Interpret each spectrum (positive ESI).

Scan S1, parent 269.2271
Main peaks [>25%]: [105.0698 [C8H9+]; 107.0829; 119.0876 [C9H11+]; 133.0999 [C10H13+]; 143.0815; 145.1003 [C11H13+]; 147.1148; 157.1013 [C12H13+]; 159.1175 [C12H15+]; 171.1142; 213.1643 [C16H21+ (loss of C4H8)]; 269.2294 [precursor]]
Other peaks [<25%]: [95.0843 [C7H11+]; 103.0518; 109.1044; 115.0521; 120.0879; 131.0856 [C10H11+]; 141.0662; 142.0780; 156.0921; 158.1045; 172.1237; 185.1345 [C14H17+ (loss of C6H12)]; 199.1552; 211.1478 [C16H19+ (loss of C4H10)]; 214.1743; 227.1769]
Ion formula probably C20H29+. (p = 0.88). Retention 2.7 min.

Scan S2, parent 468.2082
Main peaks [>25%]: [468.2072 [precursor]]
Other peaks [<25%]: [84.0805; 119.0847; 127.0394 [C6H7O3+]; 142.0915; 144.1013 [C7H14NO2+]; 145.1042; 252.1250 [C13H18NO4+]; 270.1367 [C13H20NO5+]; 288.1472 [C13H22NO6+]; 289.1484; 306.1533 [C13H24NO7+]; 307.1648; 414.1832; 432.1837 [C19H30NO10+ (loss of 2 H2O)]; 433.1851; 450.1970 [C19H32NO11+ (loss of H2O)]; 451.1990; 452.2032; 465.1660; 466.1848]
Ion formula probably C19H34NO12+. (p = 0.62). Retention 3.1 min.

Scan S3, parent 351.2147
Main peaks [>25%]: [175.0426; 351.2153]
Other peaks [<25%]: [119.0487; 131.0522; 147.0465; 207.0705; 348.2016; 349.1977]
Ion formula probably C20H31O5+. Retention 3.5 min.

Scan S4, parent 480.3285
Main peaks [>25%]: [319.2399 [C24H31+]; 337.2542 [C24H33O+]; 426.3003 [C27H40NO3+ (loss of 3 H2O)]]
Other peaks [<25%]: [119.0840; 120.0807 [C8H10N+]; 131.0815; 143.0877 [C11H11+]; 157.0977; 169.1037 [C13H13+]; 197.1352 [C15H17+]; 200.1522; 209.1338 [C16H17+]; 213.1637 [C16H21+]; 223.1517 [C17H19+]; 225.1625 [C17H21+]; 227.1582; 229.1727; 241.2032; 260.0576; 283.2085; 294.2253 [C14H32NO5+]; 306.2099 [C18H28NO3+]; 309.2279 [C15H33O6+]; 320.2497; 338.2592; 344.2144; 408.2713; 427.3051]
[M+H]+ of C27H45NO6; probably Ala-CA, CC(NC(=O)CCC(C)C1CCC2C3C(O)CC4CC(O)CCC4(C)C3CC(O)C12C)C(=O)O or a near isomer. Likely class: Steroids and steroid derivatives. (p = 0.84). Retention 3.9 min.
Structure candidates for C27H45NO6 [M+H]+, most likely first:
  0.26 Ala-CA, CC(NC(=O)CCC(C)C1CCC2C3C(O)CC4CC(O)CCC4(C)C3CC(O)C12C)C(=O)O
  0.09 Cholylsarcosine, CC(CCC(=O)N(C)CC(=O)O)C1CCC2C3C(O)CC4CC(O)CCC4(C)C3CC(O)C12C
  0.04 CC(CCC(=O)NCCC(=O)O)C1CCC2C3C(O)CC4CC(O)CCC4(C)C3CC(O)C12C
  0.61 other

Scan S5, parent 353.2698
Main peaks [>25%]: [91.0518; 93.0676; 95.0847 [C7H11+]; 107.0870 [C8H11+]; 109.1003 [C8H13+]; 121.1015 [C9H13+]; 149.1317 [C11H17+]; 261.2227 [C18H29O+ (loss of C3H8O3)]; 262.2259]
Other peaks [<25%]: [97.0663 [C6H9O+]; 105.0681; 119.0874 [C9H11+]; 123.1164 [C9H15+]; 131.0853 [C10H11+]; 133.1033 [C10H13+]; 135.1189 [C10H15+]; 145.1019 [C11H13+]; 147.1205; 159.1209; 160.1200; 161.1318 [C12H17+]; 163.1443; 173.1366; 243.2103 [C18H27+]; 244.2147; 279.2358 [C18H31O2+ (loss of C3H6O2)]; 335.2580 [C21H35O3+ (loss of H2O)]; 336.2645]
C21H37O4+; most likely C21H36O4 as [M+H]+. No structure assigned. Likely class: Fatty Acyls. A better scan would help confirm this. (p = 0.93). Retention 4.6 min.

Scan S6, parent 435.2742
Main peaks [>25%]: [98.9829; 147.0466 [C9H7O2+]; 261.2240 [C18H29O+]; 335.2596 [C21H35O3+]]
Other peaks [<25%]: [91.0542 [C7H7+]; 93.0709 [C7H9+]; 95.0848 [C7H11+]; 105.0691 [C8H9+]; 107.0859 [C8H11+]; 109.1000 [C8H13+]; 119.0815; 121.1017 [C9H13+]; 131.0865 [C10H11+]; 135.1165 [C10H15+]; 145.0295 [C9H5O2+]; 145.1032 [C11H13+]; 148.0446; 149.1330 [C11H17+]; 161.1362; 163.1437; 177.0560 [C10H9O3+]; 217.1958 [C16H25+]; 235.2059 [C16H27O+]; 240.2324; 243.2113 [C18H27+]; 253.2247; 257.2572; 336.2611]
C25H39O6+; most likely C25H38O6 as [M+H]+. No structure assigned. A better scan would help confirm this. (p = 0.81). Retention 4.8 min.

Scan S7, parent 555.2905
Main peaks [>25%]: [98.9838 [H4O4P+]; 155.0114 [C3H8O5P+]; 313.2744 [C19H37O3+]]
Other peaks [<25%]: [95.0885; 123.1125; 124.1122; 222.0892; 239.2361 [C16H31O+]; 265.1014; 278.1453; 311.6929; 314.2825; 317.0714; 318.0597; 377.2715 [C23H37O4+]; 393.2338; 472.1440; 553.3201]
Tentatively the lipid LPI 16:0 (C25H49O12P, [M+H-H2O]+). (p = 0.50). Retention 4.9 min.

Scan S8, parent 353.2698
Main peaks [>25%]: [93.0691 [C7H9+]; 95.0852 [C7H11+]; 107.0863 [C8H11+]; 109.1015 [C8H13+]; 261.2242 [C18H29O+ (loss of C3H8O3)]]
Other peaks [<25%]: [91.0532 [C7H7+]; 96.0896; 105.0705 [C8H9+]; 117.0695 [C9H9+]; 119.0869 [C9H11+]; 121.1020 [C9H13+]; 123.1159 [C9H15+]; 131.0857 [C10H11+]; 133.1016 [C10H13+]; 135.1176 [C10H15+]; 145.1025 [C11H13+]; 147.1177 [C11H15+]; 149.1328 [C11H17+]; 159.1179 [C12H15+]; 161.1316 [C12H17+]; 163.1490 [C12H19+]; 173.1342 [C13H17+]; 187.1487 [C14H19+]; 243.2133 [C18H27+]; 244.2123; 262.2266; 335.2593 [C21H35O3+ (loss of H2O)]; 353.2706 [precursor]]
C21H37O4+; most likely C21H36O4 as [M+H]+. No structure assigned. A better scan would help confirm this. (p = 0.86). Retention 5.9 min.

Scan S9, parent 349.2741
Main peaks [>25%]: [123.0810 [C8H11O+]; 293.2135 [C18H29O3+ (loss of C4H8)]; 349.2740 [precursor]]
Other peaks [<25%]: [91.0526; 93.0698 [C7H9+]; 107.0867 [C8H11+]; 109.0588; 111.0791; 117.0716 [C9H9+]; 119.0898; 121.1023 [C9H13+]; 124.0845; 135.0746; 149.0995; 159.1239; 179.1476; 193.1617; 215.1866; 217.2018; 249.1845 [C16H25O2+]; 261.2194 [C18H29O+ (loss of C4H8O2)]; 275.2075; 289.2556 [C20H33O+ (loss of C2H4O2)]; 294.2138; 303.2699 [C21H35O+ (loss of CH2O2)]; 307.2271 [C19H31O3+ (loss of C3H6)]; 331.2655 [C22H35O2+ (loss of H2O)]; 332.2604]
C22H37O3+; most likely C22H36O3 as [M+H]+. No structure assigned. (p = 0.75). Retention 6.0 min.
Structure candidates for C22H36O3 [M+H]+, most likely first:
  0.41 CCCC=Cc1oc(CCCCCCCCCCC(=O)O)c(C)c1C
  0.59 other

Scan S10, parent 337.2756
Main peaks [>25%]: [95.0855 [C7H11+]; 109.1022 [C8H13+]; 337.2737 [precursor]]
Other peaks [<25%]: [91.0540 [C7H7+]; 93.0697 [C7H9+]; 99.0799 [C6H11O+]; 105.0682; 107.0904; 119.0870 [C9H11+]; 121.1008 [C9H13+]; 123.1122; 133.1053; 139.1121 [C9H15O+]; 147.1187 [C11H15+]; 245.2312; 263.2408 [C18H31O+ (loss of C3H6O2)]; 264.2351; 279.2375; 296.1572]
Ion formula probably C21H37O3+. (p = 0.64). Retention 6.3 min.
Structure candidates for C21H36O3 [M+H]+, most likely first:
  0.23 Pregnanetriol, CC(O)C1(O)CCC2C3CCC4CC(O)CCC4(C)C3CCC21C
  0.77 other

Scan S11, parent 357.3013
Main peaks [>25%]: [95.0846 [C7H11+]; 107.0854 [C8H11+]; 121.1009 [C9H13+]; 135.1192 [C10H15+]; 247.2419 [C18H31+]; 265.2528 [C18H33O+ (loss of C3H8O3)]; 339.2915 [C21H39O3+ (loss of H2O)]]
Other peaks [<25%]: [91.0520; 93.0661; 97.0955; 108.0895; 109.1013 [C8H13+]; 111.1127; 116.0691; 122.1063; 136.1258; 149.1362; 177.0885; 191.1864; 205.1991; 247.1120; 248.2517; 266.2517; 267.2547; 268.2769; 270.2835; 340.3004; 341.2962]
Tentatively the lipid MG 18:1 (C21H40O4, [M+H]+). (p = 0.59). Retention 6.8 min.

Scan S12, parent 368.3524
Main peaks [>25%]: [309.2806 [C20H37O2+ (loss of C3H9N)]]
Other peaks [<25%]: [93.0762; 95.0862; 109.0994; 307.2629; 310.2821; 311.2873; 320.3615; 324.3290 [C21H42NO+ (loss of C2H4O)]; 325.3442; 352.3552; 368.3568 [precursor]]
C23H46NO2+; most likely C23H46NO2 as [M]+. No structure assigned. (p = 0.81). Retention 6.9 min.

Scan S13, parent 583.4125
Main peaks [>25%]: [93.0709 [C7H9+]; 105.0710 [C8H9+]; 107.0852 [C8H11+]; 119.0866 [C9H11+]; 121.1012 [C9H13+]; 131.0860 [C10H11+]; 133.1012 [C10H13+]; 135.1181 [C10H15+]; 139.1115 [C9H15O+]; 143.0870 [C11H11+]; 145.1023 [C11H13+]; 147.1144; 157.1019 [C12H13+]; 159.1166 [C12H15+]; 169.1034 [C13H13+]; 173.1320 [C13H17+]; 183.1170 [C14H15+]; 195.1189 [C15H15+]; 197.1349 [C15H17+]; 209.1344 [C16H17+]; 211.1493 [C16H19+]; 221.1409; 223.1477 [C17H19+]; 225.1606; 237.1644 [C18H21+]; 261.1668 [C20H21+]; 285.1940; 299.1996 [C20H27O2+]]
C40H55O3+; most likely C40H54O3 as [M+H]+. No structure assigned. Likely class: Prenol lipids. (p = 0.78). Retention 7.2 min.

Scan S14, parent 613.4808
Main peaks [>25%]: [109.1000 [C8H13+]; 121.1006 [C9H13+]; 135.1179 [C10H15+]; 145.0999 [C11H13+]; 147.1173 [C11H15+]; 261.2205 [C18H29O+]; 335.2602 [C21H35O3+]; 336.2674; 337.2719 [C21H37O3+]; 521.4407 [C36H57O2+ (loss of C3H8O3)]; 595.4719 [C39H63O4+ (loss of H2O)]; 613.4794 [precursor]]
Other peaks [<25%]: [95.0854 [C7H11+]; 105.0705 [C8H9+]; 107.0866 [C8H11+]; 117.0702 [C9H9+]; 119.0868 [C9H11+]; 131.0856 [C10H11+]; 133.1024 [C10H13+]; 143.0831; 159.1097; 169.0998; 175.1493 [C13H19+]; 237.1566; 259.2085 [C18H27O+]; 263.2335; 368.3494; 539.4409]
C39H65O5+; most likely C39H64O5 as [M+H]+. No structure assigned. Likely class: Glycerolipids. (p = 0.94). Retention 7.3 min.

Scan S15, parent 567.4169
Main peaks [>25%]: [93.0672; 105.0692 [C8H9+]; 107.0835; 119.0856 [C9H11+]; 121.0977; 131.0840; 133.0997; 137.0959 [C9H13O+]; 143.0846 [C11H11+]; 145.1012 [C11H13+]; 157.1027 [C12H13+]; 158.1075; 159.1168 [C12H15+]; 169.1033 [C13H13+]; 171.1170 [C13H15+]; 173.1351 [C13H17+]; 183.1162 [C14H15+]; 185.1308; 187.1461; 195.1172 [C15H15+]; 197.1330 [C15H17+]; 199.1457; 209.1354 [C16H17+]; 211.1478 [C16H19+]; 221.1330 [C17H17+]; 223.1462; 225.1586; 249.1640 [C19H21+]]
C40H55O2+; most likely C40H54O2 as [M+H]+. No structure assigned. Likely class: Prenol lipids. (p = 0.81). Retention 7.4 min.
Structure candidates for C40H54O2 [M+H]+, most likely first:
  0.10 Diatoxanthin, CC(C#CC1=C(C)CC(O)CC1(C)C)=CC=CC(C)=CC=CC=C(C)C=CC=C(C)C=CC1=C(C)CC(O)CC1(C)C
  0.90 other

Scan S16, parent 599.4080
Main peaks [>25%]: [105.0702 [C8H9+]; 107.0857 [C8H11+]; 113.0961 [C7H13O+]; 119.0863 [C9H11+]; 121.1012 [C9H13+]; 131.0862 [C10H11+]; 133.1012 [C10H13+]; 139.1117 [C9H15O+]; 143.0861 [C11H11+]; 145.0983; 157.1013 [C12H13+]; 159.1114; 160.0904; 179.1442 [C12H19O+]; 183.1174 [C14H15+]; 197.1323 [C15H17+]; 209.1348 [C16H17+]; 211.1486 [C16H19+]; 221.1519; 223.1510 [C17H19+]; 233.1515; 246.1620; 247.1651; 285.1865 [C19H25O2+]; 286.1941; 287.1986 [C19H27O2+]; 299.2015 [C20H27O2+]; 313.2177 [C21H29O2+]]
Ion formula probably C40H55O4+. (p = 0.54). Retention 7.6 min.

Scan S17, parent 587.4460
Main peaks [>25%]: [105.0692 [C8H9+]; 107.0859 [C8H11+]; 109.1011 [C8H13+]; 119.0864 [C9H11+]; 121.1011 [C9H13+]; 131.0864 [C10H11+]; 133.1012 [C10H13+]; 143.0867 [C11H11+]; 145.1016 [C11H13+]; 147.1165 [C11H15+]; 157.1018 [C12H13+]; 159.1170 [C12H15+]; 171.1174 [C13H15+]; 173.1324 [C13H17+]; 183.1181 [C14H15+]; 195.1178 [C15H15+]; 197.1333 [C15H17+]; 209.1341 [C16H17+]; 211.1484 [C16H19+]; 223.1503 [C17H19+]]
Other peaks [<25%]: [135.1150; 169.1019 [C13H13+]; 185.1325 [C14H17+]; 199.1479 [C15H19+]; 201.1635 [C15H21+]; 221.1361; 225.1638 [C17H21+]; 237.1642 [C18H21+]]
Ion formula probably C40H59O3+. Likely class: Prenol lipids. (p = 0.80). Retention 7.7 min.
Structure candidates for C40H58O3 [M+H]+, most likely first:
  0.07 CC(C=CC=C(C)C=CC1=C(C)CC(O)CC1(C)C)=CC=CC=C(C)C=CC=C(C)CCC12OC1(C)CC(O)CC2(C)C
  0.06 CC(C=CC=C(C)C=CC1=C(C)CC(O)CC1(C)C)=CC=CC=C(C)C=CC=C(CO)CCC1C(C)=CC(O)CC1(C)C
  0.87 other

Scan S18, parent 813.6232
Main peaks [>25%]: [107.0860 [C8H11+]; 121.0961; 133.1025 [C10H13+]; 161.0976 [C11H13O+]; 179.1070 [C11H15O2+]; 407.3116]
Other peaks [<25%]: [91.0526; 95.0858 [C7H11+]; 105.0638; 108.0922; 120.0514; 122.0995; 123.1182 [C9H15+]; 125.0867; 134.1086; 135.1152; 137.0981 [C9H13O+]; 143.0868 [C11H11+]; 145.1002 [C11H13+]; 151.1139 [C10H15O+]; 180.1114; 184.0710; 197.1171 [C11H17O3+]; 211.1940; 229.2221; 408.3200; 409.3251; 451.3729]
Ion formula probably C50H85O8+. This ion alone may not settle the call. (p = 0.61). Retention 7.8 min.

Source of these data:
Organisms in the study include: Solanum lycopersicum, Capsicum annuum, Solanum umbelliferum
Acquired on: micrOTOF-Q II
Material: fruit
Extract: ethyl acetate:methanol:water 2:2:1
Project: 3D Nightshades MTQ
MassIVE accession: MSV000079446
